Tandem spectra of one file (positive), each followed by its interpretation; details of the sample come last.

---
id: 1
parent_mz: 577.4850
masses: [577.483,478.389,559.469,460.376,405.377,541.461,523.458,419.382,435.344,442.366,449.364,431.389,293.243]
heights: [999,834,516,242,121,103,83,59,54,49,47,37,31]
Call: Ion formula probably C36H65O5+. This scan alone may not settle the call. It comes off at 193 s.

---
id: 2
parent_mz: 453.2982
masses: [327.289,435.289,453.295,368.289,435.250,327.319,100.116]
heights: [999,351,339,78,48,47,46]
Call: C22H46O7P+; most likely C22H45O7P as [M+H]+. No structure assigned. It comes off at 192 s.
Possible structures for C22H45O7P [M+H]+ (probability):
CCCCCCCCCCCCCCCCC(=O)OCC(O)COP(=O)(OC)OC (in silico) 15%
something else 85%
Fragment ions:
m/z 327.289 C20H39O3+
m/z 435.289 C22H44O6P+ loss of H2O
m/z 453.295 C22H46O7P+ (precursor)

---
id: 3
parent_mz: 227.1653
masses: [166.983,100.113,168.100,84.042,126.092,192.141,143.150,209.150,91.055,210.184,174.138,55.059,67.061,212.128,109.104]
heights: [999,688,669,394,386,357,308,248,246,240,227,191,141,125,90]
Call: Ion formula probably C13H23O3+. This scan alone may not settle the call. It comes off at 194 s.

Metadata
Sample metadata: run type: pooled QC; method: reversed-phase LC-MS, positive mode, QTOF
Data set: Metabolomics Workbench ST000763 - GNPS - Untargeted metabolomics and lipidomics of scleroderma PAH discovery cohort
